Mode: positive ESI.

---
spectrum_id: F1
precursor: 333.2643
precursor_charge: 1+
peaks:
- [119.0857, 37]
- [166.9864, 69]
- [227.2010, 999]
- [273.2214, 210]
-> Ion C18H37O5+, likely [M+H]+ of C18H36O5; structure open. Confidence 0.76. Elutes at 6.9 min.
Chance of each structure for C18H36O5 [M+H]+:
2-[2-(2-hydroxyethoxy)ethoxy]ethyl dodecanoate, CCCCCCCCCCCC(=O)OCCOCCOCCO (0.18)
not listed (0.82)

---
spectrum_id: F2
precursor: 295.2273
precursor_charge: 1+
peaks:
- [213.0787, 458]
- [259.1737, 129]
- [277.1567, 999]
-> The ion is C18H31O3+. This scan alone may not settle the call. Much of the strong signal is not assigned to this ion. Elutes at 7.0 min.

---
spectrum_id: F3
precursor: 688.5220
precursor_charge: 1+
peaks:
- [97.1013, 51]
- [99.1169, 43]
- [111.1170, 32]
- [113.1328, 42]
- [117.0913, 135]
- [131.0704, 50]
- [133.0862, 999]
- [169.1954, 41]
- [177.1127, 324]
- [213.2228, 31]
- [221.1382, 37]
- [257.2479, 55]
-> Fragment formulas: 177.1127 C8H17O4+, 133.0862 C6H13O3+. [M+NH4]+ of C34H70O12; a weak lead is CCCCCCCCCCCCOCCOCCOCCOCCOCCOCCOCCOCCOCCOCCOCCO or something close to it. Class: Organooxygen compounds. Confidence 0.69. Elutes at 7.0 min.
Chance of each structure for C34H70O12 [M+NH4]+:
CCCCCCCCCCCCOCCOCCOCCOCCOCCOCCOCCOCCOCCOCCOCCO (0.69)
not listed (0.31)

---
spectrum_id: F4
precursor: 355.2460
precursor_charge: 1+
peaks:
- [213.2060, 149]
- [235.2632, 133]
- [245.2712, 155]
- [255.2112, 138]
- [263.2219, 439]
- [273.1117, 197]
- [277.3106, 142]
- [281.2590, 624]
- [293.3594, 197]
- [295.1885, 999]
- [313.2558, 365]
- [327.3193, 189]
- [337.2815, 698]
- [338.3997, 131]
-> Best ion formula, uncertain: C18H36NaO5+. Another ion of the same compound would help confirm this. Much of the strong signal is not assigned to this ion. Elutes at 7.0 min.

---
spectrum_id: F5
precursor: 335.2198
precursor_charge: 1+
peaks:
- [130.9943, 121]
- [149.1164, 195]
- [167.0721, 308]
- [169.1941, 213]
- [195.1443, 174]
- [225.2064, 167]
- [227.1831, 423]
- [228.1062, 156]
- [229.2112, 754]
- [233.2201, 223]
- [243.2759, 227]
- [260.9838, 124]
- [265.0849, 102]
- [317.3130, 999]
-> The ion is C18H32NaO4+. Another ion of the same compound would help confirm this. Much of the strong signal is not assigned to this ion. Elutes at 7.0 min.

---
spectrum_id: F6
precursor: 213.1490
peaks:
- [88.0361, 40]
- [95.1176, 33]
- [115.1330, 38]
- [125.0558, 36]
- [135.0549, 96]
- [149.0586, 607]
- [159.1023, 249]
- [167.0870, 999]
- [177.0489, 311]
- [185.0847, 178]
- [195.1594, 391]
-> The ion is C12H21O3+. This scan alone may not settle the call. Much of the strong signal is not assigned to this ion. Elutes at 7.0 min.

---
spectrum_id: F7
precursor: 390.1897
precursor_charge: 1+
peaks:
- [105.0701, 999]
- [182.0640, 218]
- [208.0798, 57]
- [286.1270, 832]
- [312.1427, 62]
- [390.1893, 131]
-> Best ion formula, uncertain: C25H28NOS+. Confidence 0.61. Elutes at 7.1 min.

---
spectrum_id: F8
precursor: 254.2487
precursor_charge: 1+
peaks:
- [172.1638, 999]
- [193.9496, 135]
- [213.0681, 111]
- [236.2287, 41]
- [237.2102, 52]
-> Best ion formula, uncertain: C16H32NO+. This scan alone may not settle the call. Much of the strong signal is not assigned to this ion. Elutes at 7.1 min.

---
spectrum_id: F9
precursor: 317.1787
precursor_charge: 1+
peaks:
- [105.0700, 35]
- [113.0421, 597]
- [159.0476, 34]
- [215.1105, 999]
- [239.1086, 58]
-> Ion C16H29O4S+, likely [M+H]+ of C16H28O4S; structure open. Confidence 0.72. Elutes at 7.1 min.

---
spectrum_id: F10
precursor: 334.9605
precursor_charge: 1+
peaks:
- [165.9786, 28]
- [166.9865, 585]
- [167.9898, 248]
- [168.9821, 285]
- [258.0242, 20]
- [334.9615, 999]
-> Likely inorganic or metal-containing ion. Confidence 0.80. Elutes at 7.2 min.

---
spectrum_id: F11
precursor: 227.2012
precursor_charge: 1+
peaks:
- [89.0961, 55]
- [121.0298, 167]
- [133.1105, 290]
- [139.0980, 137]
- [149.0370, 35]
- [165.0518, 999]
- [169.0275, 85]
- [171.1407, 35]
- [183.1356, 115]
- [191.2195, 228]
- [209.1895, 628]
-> Best ion formula, uncertain: C14H27O2+. This scan alone may not settle the call. Much of the strong signal is not assigned to this ion. Elutes at 7.3 min.

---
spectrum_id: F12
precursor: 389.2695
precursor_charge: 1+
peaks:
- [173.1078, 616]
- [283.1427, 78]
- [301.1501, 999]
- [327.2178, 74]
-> The ion is C24H37O4+. This scan alone may not settle the call. Much of the strong signal is not assigned to this ion. Elutes at 7.3 min.

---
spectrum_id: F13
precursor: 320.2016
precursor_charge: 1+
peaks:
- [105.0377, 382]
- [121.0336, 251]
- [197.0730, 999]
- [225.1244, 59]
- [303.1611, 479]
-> Best ion formula, uncertain: C22H26NO+. This scan alone may not settle the call. Much of the strong signal is not assigned to this ion. Elutes at 7.4 min.

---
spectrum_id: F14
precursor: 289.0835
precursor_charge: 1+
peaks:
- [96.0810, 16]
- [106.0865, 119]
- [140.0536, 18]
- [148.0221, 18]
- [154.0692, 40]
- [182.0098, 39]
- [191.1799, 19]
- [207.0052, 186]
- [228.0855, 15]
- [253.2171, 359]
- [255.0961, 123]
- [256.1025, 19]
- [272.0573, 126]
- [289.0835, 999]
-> Losses from the precursor: NH3 to 272.0573, H2S to 255.0961. Assigned ions: 272.0573 C15H14NS2+, 207.0052 C9H7N2S2+. Best ion formula, uncertain: C15H17N2S2+. Confidence 0.66. Elutes at 7.5 min.

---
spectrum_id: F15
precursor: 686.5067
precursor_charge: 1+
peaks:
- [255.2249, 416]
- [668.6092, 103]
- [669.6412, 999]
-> The ion is C34H72NO12+. This scan alone may not settle the call. Much of the strong signal is not assigned to this ion. Elutes at 7.5 min.

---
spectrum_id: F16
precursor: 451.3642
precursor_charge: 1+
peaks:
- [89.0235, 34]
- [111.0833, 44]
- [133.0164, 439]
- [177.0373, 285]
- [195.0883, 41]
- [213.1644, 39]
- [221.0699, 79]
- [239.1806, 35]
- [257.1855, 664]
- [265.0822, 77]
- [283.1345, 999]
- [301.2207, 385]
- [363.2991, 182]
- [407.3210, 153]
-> The ion is C24H51O7+. Another ion of the same compound would help confirm this. Much of the strong signal is not assigned to this ion. Elutes at 7.5 min.

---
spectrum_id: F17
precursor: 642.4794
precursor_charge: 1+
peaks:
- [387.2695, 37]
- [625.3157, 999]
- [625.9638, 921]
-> The ion is C32H68NO11+. This scan alone may not settle the call. Much of the strong signal is not assigned to this ion. Elutes at 7.6 min.

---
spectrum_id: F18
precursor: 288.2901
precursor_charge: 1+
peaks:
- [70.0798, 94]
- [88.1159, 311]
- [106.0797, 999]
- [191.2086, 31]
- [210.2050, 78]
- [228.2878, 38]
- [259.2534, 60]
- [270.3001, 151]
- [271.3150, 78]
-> Best ion formula, uncertain: C17H38NO2+. Much of the strong signal is not assigned to this ion. Elutes at 7.6 min.

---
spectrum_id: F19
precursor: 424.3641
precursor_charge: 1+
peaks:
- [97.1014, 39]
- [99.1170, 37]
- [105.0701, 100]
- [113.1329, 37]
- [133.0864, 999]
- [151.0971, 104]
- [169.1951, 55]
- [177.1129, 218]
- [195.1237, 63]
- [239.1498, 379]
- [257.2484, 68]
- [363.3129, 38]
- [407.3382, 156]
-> Losses from the precursor: NH3 to 407.3382. Likely Laureth-5, CCCCCCCCCCCCOCCOCCOCCOCCOCCO or a close isomer (C22H46O6, [M+NH4]+). Class: Organooxygen compounds. Confidence 0.76. Elutes at 7.6 min.
Chance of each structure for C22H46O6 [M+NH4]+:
Laureth-5, CCCCCCCCCCCCOCCOCCOCCOCCOCCO (0.76)
not listed (0.24)

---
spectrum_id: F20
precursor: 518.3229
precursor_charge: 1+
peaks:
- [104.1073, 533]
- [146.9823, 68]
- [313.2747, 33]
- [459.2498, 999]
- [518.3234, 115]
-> Losses from the precursor: C3H9N to 459.2498. Main product ions: 459.2498 C21H41NaO7P+, 146.9823 C2H5NaO4P+, 104.1073 C5H14NO+. Probably LPC 16:0, C24H50NO7P, as [M+Na]+. Confidence 0.73. Elutes at 7.7 min.

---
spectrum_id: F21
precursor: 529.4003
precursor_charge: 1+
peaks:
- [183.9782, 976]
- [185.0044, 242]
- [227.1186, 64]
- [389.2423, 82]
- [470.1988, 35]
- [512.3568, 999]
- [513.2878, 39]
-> Best ion formula, uncertain: C32H53N2O4+. This scan alone may not settle the call. Much of the strong signal is not assigned to this ion. Elutes at 7.7 min.

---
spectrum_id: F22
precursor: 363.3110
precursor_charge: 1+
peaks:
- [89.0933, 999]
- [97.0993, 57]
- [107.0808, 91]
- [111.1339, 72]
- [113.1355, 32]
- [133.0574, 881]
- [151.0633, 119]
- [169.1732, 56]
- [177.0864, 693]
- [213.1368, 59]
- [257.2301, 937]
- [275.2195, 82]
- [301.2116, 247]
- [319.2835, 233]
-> The ion is C20H43O5+. This scan alone may not settle the call. Much of the strong signal is not assigned to this ion. Elutes at 7.8 min.

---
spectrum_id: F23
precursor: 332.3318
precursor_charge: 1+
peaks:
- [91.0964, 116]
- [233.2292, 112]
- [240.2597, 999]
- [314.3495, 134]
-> Best ion formula, uncertain: C23H42N+. This scan alone may not settle the call. Much of the strong signal is not assigned to this ion. Elutes at 7.8 min.

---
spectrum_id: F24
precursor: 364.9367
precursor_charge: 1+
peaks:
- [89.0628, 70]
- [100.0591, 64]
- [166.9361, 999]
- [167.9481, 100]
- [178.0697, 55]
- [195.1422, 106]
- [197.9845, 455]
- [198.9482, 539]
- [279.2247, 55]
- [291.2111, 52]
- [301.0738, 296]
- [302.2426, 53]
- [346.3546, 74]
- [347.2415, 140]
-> Likely inorganic or metal-containing ion. This scan alone may not settle the call. Confidence 0.78. Elutes at 8.0 min.

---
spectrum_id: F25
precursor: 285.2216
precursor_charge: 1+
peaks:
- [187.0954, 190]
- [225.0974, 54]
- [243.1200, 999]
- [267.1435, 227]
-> The ion is C20H29O+. This scan alone may not settle the call. Much of the strong signal is not assigned to this ion. Elutes at 8.0 min.

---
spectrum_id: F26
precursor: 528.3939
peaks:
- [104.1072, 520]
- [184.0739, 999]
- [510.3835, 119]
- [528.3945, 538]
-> Losses from the precursor: H2O to 510.3835. Fragments with one fitting formula: 104.1072 C5H14NO+. No formula scored well. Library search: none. Elutes at 8.0 min.

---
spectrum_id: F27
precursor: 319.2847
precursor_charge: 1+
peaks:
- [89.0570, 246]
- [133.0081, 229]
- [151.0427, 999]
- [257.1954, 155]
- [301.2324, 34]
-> The ion is C18H39O4+. This scan alone may not settle the call. Much of the strong signal is not assigned to this ion. Elutes at 8.0 min.

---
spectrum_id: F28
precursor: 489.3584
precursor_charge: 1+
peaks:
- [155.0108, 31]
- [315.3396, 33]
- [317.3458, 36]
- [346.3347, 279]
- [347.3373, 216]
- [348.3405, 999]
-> The ion is C30H49O5+. This scan alone may not settle the call. Confidence 0.90. Elutes at 8.1 min.
Chance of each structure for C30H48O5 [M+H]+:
bayogenin, CC1(C)CCC2(C(=O)O)CCC3(C)C(=CCC4C5(C)CC(O)C(O)C(C)(CO)C5CCC43C)C2C1 (0.11)
not listed (0.89)

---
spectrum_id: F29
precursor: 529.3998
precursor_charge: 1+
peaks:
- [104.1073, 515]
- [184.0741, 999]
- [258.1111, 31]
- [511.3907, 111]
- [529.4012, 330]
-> Losses from the precursor: H2O to 511.3907. Fragments with one fitting formula: 104.1073 C5H14NO+. Tentative formulas, best first: C32H53N2O4+, score 0.81. If right, neutral C32H52N2O4, [M+H]+. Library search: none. Elutes at 8.1 min.

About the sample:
Source: Homo sapiens
Mass spectrometer: LTQ Orbitrap Velos
Study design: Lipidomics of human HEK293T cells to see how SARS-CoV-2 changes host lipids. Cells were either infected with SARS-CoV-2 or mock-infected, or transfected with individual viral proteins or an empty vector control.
Strain: HEK293T-ACE2
Material: cells
Treatment: mock infection
Project: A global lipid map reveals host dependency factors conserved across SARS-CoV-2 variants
